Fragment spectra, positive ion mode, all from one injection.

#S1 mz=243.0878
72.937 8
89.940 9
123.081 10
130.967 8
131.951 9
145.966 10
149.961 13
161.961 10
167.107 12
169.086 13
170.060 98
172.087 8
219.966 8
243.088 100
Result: Ion formula probably C12H11N4O2+. A better scan would help confirm this. Estimated probability 0.71. RT = 3.0 min.
Possible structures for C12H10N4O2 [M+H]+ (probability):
  lumichrome, Cc1cc2nc3[nH]c(=O)[nH]c(=O)c3nc2cc1C, p=18%
  none of these, p=82%
Peak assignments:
  243.088: C12H11N4O2+ precursor
  172.087: C10H10N3+ (loss of C2HNO2)
  170.060: C11H8NO+ (loss of CH3N3O)

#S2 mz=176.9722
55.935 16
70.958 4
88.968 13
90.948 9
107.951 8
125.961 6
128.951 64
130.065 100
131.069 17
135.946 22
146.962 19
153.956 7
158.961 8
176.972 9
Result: Likely inorganic or metal-containing ion. Estimated probability 0.80. RT = 3.0 min

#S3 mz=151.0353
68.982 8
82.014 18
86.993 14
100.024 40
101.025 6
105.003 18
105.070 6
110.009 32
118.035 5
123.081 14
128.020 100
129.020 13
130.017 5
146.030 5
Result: Likely magnesium adduct ion: MgC5H7N2O2+. Estimated probability 0.79. RT = 2.5 min

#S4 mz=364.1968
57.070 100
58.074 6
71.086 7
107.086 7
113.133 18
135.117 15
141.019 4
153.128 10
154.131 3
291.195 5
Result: Ion C16H30NO8+, likely [M+NH4]+ of C16H26O8; structure open. A better scan would help confirm this. Estimated probability 0.92. RT = 3.1 min.
Peak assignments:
  153.128: C10H17O+
  141.019: C6H5O4+
  135.117: C10H15+
  113.133: C8H17+
  107.086: C8H11+
  71.086: C5H11+
  57.070: C4H9+

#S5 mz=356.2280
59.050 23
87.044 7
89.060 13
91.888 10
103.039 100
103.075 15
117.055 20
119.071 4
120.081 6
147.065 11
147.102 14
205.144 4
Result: Tentatively CCOC(=O)COCCOCCOCCOCCOCCOC or a related isomer (C15H30O8, [M+NH4]+). Estimated probability 0.51. RT = 2.8 min.
Possible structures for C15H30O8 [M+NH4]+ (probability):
  CCOCCOCCOCCOCCOCCOCC(=O)OC, p=6%
  CCOC(=O)COCCOCCOCCOCCOCCOC, p=6%
  none of these, p=88%
Peak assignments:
  147.102: C7H15O3+
  147.065: C6H11O4+
  117.055: C5H9O3+
  103.075: C5H11O2+
  103.039: C4H7O3+
  89.060: C4H9O2+
  87.044: C4H7O2+
  59.050: C3H7O+

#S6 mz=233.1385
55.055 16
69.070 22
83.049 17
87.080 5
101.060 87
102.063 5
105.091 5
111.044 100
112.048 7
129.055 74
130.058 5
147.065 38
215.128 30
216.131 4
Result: [M+H]+ of C11H20O5; best candidate, uncertain: neopentyl glycol adipate, CC(C)(CO)COC(=O)CCCCC(=O)O. Class: Hydroxy acids and derivatives. Estimated probability 0.51. RT = 3.0 min.
Possible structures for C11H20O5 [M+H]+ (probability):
  neopentyl glycol adipate, CC(C)(CO)COC(=O)CCCCC(=O)O, p=51%
  6-(3-hydroxypentoxy)-6-oxohexanoic acid, CCC(O)CCOC(=O)CCCCC(=O)O, p=4%
  none of these, p=45%
Peak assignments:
  215.128: C11H19O4+ (loss of H2O)
  147.065: C6H11O4+ (loss of C5H10O)
  129.055: C6H9O3+ (loss of C5H12O2)
  111.044: C6H7O2+ (loss of C5H14O3)
  105.091: C5H13O2+ (loss of C6H8O3)
  101.060: C5H9O2+ (loss of C6H12O3)
  87.080: C5H11O+ (loss of C6H10O4)
  83.049: C5H7O+ (loss of C6H14O4)
  69.070: C5H9+ (loss of C6H12O5)
  55.055: C4H7+ (loss of C7H14O5)

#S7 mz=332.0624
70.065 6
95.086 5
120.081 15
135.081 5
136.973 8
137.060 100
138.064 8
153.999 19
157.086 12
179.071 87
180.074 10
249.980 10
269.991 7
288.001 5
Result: Fragments with one fitting formula: 157.086 C8H13O3+, 120.081 C8H10N+, 95.086 C7H11+, 70.065 C4H8N+. RT = 2.5 min

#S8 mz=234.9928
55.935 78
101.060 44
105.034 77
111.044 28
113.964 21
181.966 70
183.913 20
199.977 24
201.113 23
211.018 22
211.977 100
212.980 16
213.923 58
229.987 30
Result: Likely inorganic or metal-containing ion. Estimated probability 0.80. RT = 2.9 min

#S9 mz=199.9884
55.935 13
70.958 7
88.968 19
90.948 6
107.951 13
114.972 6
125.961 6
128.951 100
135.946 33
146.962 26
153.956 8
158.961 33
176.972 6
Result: Likely inorganic or metal-containing ion. Estimated probability 0.80. RT = 2.8 min

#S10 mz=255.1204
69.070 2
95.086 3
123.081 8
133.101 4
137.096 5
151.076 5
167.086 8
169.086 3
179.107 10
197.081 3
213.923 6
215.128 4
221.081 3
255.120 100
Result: Ion C11H20NaO5+, likely [M+Na]+ of C11H20O5; structure open. Another ion of the same compound would help confirm this. Estimated probability 0.89. RT = 3.0 min.
Peak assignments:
  255.120: C11H20NaO5+ precursor
  215.128: C11H19O4+ (loss of HNaO)
  179.107: C11H15O2+ (loss of H5NaO3)
  169.086: C9H13O3+ (loss of C2H7NaO2)
  151.076: C9H11O2+ (loss of C2H9NaO3)
  137.096: C9H13O+ (loss of C2H7NaO4)
  133.101: C10H13+ (loss of CH7NaO5)
  123.081: C8H11O+ (loss of C3H9NaO4)
  95.086: C7H11+ (loss of C4H9NaO5)
  69.070: C5H9+ (loss of C6H11NaO5)

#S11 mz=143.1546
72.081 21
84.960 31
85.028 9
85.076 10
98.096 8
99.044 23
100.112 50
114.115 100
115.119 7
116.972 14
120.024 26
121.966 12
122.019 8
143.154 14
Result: Ion C8H19N2+, likely [M+H]+ of C8H18N2; structure open. Estimated probability 0.85. RT = 2.8 min.
Peak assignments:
  143.154: C8H19N2+ precursor
  100.112: C6H14N+ (loss of C2H5N)
  98.096: C6H12N+ (loss of C2H7N)
  85.076: C4H9N2+ (loss of C4H10)
  72.081: C4H10N+ (loss of C4H9N)

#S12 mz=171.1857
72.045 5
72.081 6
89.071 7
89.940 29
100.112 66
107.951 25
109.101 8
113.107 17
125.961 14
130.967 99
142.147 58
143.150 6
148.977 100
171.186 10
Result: The ion is C10H23N2+. A better scan would help confirm this. Some main peaks are unassigned, so the spectrum may be mixed. RT = 3.0 min

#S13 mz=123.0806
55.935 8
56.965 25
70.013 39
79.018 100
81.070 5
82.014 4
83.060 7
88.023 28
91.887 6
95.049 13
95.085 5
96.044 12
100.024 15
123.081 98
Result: The ion is C8H11O+. May be an in-source fragment. RT = 2.6 min

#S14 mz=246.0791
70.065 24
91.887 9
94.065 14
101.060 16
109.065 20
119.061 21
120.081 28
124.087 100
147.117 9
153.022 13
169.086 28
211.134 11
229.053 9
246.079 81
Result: Ion formula probably C10H16NO4S+. Another ion of the same compound would help confirm this. Estimated probability 0.60. RT = 2.7 min.
Peak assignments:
  246.079: C10H16NO4S+ precursor
  229.053: C10H13O4S+ (loss of NH3)
  169.086: C9H13O3+ (loss of CH3NOS)
  153.022: C4H9O4S+ (loss of C6H7N)
  120.081: C8H10N+ (loss of C2H6O4S)
  109.065: C7H9O+ (loss of C3H7NO3S)
  101.060: C5H9O2+ (loss of C5H7NO2S)
  94.065: C6H8N+ (loss of C4H8O4S)
  70.065: C4H8N+ (loss of C6H8O4S)

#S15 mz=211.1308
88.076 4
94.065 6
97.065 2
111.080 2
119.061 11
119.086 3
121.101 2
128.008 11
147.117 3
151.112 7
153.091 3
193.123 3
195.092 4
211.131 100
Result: Fragments with one fitting formula: 153.091 C9H13O2+, 88.076 C4H10NO+. RT = 2.7 min

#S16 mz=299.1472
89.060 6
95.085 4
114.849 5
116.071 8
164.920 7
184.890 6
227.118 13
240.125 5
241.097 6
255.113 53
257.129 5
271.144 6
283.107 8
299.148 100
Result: Ion formula probably C13H24NaO6+. Another ion of the same compound would help confirm this. RT = 3.1 min

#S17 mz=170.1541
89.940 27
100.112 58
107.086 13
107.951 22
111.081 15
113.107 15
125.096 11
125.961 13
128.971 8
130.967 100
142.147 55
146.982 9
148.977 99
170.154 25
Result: Ion formula probably C10H20NO+. Some main peaks are unassigned, so the spectrum may be mixed. RT = 2.6 min

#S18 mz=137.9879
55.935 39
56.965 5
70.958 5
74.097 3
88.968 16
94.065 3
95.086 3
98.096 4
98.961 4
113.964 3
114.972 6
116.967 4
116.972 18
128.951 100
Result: Likely inorganic or metal-containing ion. Estimated probability 0.80. RT = 2.9 min

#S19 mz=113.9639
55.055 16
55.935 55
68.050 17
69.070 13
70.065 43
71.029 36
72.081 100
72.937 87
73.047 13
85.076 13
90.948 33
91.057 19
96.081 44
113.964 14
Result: Likely iron adduct ion: FeC2H4NO+. A better scan would help confirm this. Estimated probability 0.95. RT = 2.5 min

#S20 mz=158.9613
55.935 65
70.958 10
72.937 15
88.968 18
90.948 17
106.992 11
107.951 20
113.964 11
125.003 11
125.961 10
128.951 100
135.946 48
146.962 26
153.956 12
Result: Likely inorganic or metal-containing ion. Estimated probability 0.80. RT = 2.6 min

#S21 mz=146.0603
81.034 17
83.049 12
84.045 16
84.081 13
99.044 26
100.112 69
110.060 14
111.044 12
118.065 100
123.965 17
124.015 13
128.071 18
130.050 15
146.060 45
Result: The ion is C9H8NO+. RT = 2.9 min

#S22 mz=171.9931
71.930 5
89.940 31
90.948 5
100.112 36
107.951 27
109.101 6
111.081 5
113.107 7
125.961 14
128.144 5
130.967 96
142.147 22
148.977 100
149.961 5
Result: Likely inorganic or metal-containing ion. Estimated probability 0.80. RT = 2.7 min

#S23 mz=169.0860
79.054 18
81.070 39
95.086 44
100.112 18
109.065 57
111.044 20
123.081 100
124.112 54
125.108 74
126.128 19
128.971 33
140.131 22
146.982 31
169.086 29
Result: Ion C9H13O3+, likely [M+H]+ of C9H12O3; structure open. Estimated probability 0.90. RT = 3.0 min.
Possible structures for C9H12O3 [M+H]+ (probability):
  3,5-dimethyl-5-(2-oxopropyl)furan-2-one, CC(=O)CC1(C)C=C(C)C(=O)O1, p=10%
  3-methyl-2-(3-oxobutyl)-2H-furan-5-one, CC(=O)CCC1OC(=O)C=C1C, p=9%
  CC(=O)CCC1=C(C)COC1=O (in silico), p=6%
  none of these, p=75%
Peak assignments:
  169.086: C9H13O3+ precursor
  123.081: C8H11O+ (loss of CH2O2)
  111.044: C6H7O2+ (loss of C3H6O)
  109.065: C7H9O+ (loss of C2H4O2)
  95.086: C7H11+ (loss of C2H2O3)
  81.070: C6H9+ (loss of C3H4O3)
  79.054: C6H7+ (loss of C3H6O3)

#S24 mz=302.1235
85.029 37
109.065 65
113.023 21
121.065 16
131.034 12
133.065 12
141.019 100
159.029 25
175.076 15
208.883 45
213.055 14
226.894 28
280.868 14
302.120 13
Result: Likely P-cresol glucuronide, Cc1ccc(OC2OC(C(=O)O)C(O)C(O)C2O)cc1 or a close isomer (C13H16O7, [M+NH4]+). Estimated probability 0.80. RT = 2.6 min.
Possible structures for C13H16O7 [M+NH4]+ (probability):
  P-cresol glucuronide, Cc1ccc(OC2OC(C(=O)O)C(O)C(O)C2O)cc1, p=13%
  none of these, p=87%
Peak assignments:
  213.055: C13H9O3+ (loss of H11NO4)
  175.076: C11H11O2+ (loss of C2H9NO5)
  159.029: C6H7O5+ (loss of C7H13NO2)
  141.019: C6H5O4+ (loss of C7H15NO3)
  133.065: C9H9O+ (loss of C4H11NO6)
  131.034: C5H7O4+ (loss of C8H13NO3)
  121.065: C8H9O+ (loss of C5H11NO6)
  113.023: C5H5O3+ (loss of C8H15NO4)
  109.065: C7H9O+ (loss of C6H11NO6)
  85.029: C4H5O2+

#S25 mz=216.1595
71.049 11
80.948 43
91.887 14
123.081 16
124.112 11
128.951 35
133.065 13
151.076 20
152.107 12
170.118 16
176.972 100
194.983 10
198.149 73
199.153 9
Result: Ion formula probably C11H22NO3+. Some main peaks are unassigned, so the spectrum may be mixed. RT = 2.9 min

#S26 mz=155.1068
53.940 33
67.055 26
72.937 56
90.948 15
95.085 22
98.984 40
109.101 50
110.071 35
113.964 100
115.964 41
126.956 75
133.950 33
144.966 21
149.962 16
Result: The ion is C9H15O2+. A better scan would help confirm this. Some main peaks are unassigned, so the spectrum may be mixed. RT = 3.0 min

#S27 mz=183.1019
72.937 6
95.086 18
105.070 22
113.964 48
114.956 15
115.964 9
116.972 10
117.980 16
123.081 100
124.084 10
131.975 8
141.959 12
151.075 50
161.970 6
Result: The ion is C10H15O3+. A better scan would help confirm this. Estimated probability 0.96. RT = 2.6 min.
Peak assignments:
  151.075: C9H11O2+ (loss of CH4O)
  123.081: C8H11O+ (loss of C2H4O2)
  105.070: C8H9+ (loss of C2H6O3)
  95.086: C7H11+ (loss of C3H4O3)

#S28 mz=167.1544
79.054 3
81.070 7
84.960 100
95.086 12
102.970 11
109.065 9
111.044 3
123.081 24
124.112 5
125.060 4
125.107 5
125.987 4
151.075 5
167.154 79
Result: Ion formula probably C10H19N2+. This spectrum alone may not be enough to confirm it. Some main peaks are unassigned, so the spectrum may be mixed. RT = 3.0 min

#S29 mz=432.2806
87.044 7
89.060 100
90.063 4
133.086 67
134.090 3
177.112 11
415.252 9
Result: Likely Nonaethylene glycol, OCCOCCOCCOCCOCCOCCOCCOCCOCCO (C18H38O10, [M+NH4]+). Estimated probability 0.87. RT = 2.5 min.
Possible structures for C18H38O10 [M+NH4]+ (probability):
  Nonaethylene glycol, OCCOCCOCCOCCOCCOCCOCCOCCOCCO, p=87%
  none of these, p=13%
Peak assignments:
  177.112: C8H17O4+ (piece *CCOCCOCCOCCO)
  133.086: C6H13O3+ (piece *CCOCCOCCO)
  89.060: C4H9O2+ (piece *CCOCCO)
  87.044: C4H7O2+

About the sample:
Organism: Homo sapiens
Mass spectrometer: Q Exactive
Study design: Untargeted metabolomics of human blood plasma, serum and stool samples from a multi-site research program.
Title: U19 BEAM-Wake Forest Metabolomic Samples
